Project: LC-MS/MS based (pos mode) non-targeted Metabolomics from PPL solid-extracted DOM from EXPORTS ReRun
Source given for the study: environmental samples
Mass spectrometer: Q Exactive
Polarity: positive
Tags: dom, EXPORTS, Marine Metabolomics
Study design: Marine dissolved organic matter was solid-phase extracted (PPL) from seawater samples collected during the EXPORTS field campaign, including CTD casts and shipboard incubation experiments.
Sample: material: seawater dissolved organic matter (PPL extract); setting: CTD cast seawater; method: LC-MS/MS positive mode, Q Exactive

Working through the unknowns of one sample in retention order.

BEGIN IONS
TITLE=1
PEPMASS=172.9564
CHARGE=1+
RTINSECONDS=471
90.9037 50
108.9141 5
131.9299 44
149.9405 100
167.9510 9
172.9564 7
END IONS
Reads as inorganic or metal-containing ion. Estimated probability 0.80.

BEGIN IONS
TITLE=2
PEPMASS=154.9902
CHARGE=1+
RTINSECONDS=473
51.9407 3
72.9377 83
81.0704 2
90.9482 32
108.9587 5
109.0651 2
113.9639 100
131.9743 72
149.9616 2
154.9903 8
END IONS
Reads as inorganic or metal-containing ion. Estimated probability 0.80.

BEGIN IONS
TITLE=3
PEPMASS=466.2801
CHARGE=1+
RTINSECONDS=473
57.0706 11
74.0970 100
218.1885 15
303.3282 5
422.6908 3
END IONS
Tentative composition C25H40NO7+. This ion alone may not settle the call. Estimated probability 0.53.
Annotated peaks: 74.0970 C4H12N+; 57.0706 C4H9+

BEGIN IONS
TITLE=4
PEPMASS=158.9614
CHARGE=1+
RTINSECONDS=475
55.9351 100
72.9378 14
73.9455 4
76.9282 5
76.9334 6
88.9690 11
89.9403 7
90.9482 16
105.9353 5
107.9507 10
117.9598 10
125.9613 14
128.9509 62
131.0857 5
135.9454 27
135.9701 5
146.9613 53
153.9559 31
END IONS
Reads as inorganic or metal-containing ion. Estimated probability 0.80.

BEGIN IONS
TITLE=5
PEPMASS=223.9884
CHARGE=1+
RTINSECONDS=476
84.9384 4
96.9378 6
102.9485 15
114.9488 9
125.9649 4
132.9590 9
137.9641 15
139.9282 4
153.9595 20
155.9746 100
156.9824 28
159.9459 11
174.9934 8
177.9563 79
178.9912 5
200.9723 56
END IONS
Reads as inorganic or metal-containing ion. Estimated probability 0.80.

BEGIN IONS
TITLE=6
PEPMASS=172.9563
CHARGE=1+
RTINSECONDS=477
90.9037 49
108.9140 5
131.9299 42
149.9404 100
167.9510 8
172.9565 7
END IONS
Reads as inorganic or metal-containing ion. Estimated probability 0.80.

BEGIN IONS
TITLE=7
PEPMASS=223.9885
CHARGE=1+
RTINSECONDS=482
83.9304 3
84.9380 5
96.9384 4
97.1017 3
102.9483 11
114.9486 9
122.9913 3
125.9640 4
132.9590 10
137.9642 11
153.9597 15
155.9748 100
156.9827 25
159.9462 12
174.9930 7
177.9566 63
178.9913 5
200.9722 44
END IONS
Reads as inorganic or metal-containing ion. Estimated probability 0.80.

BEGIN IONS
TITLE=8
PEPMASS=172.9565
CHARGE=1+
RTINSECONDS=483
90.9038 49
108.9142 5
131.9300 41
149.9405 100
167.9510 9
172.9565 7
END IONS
Reads as inorganic or metal-containing ion. Estimated probability 0.80.
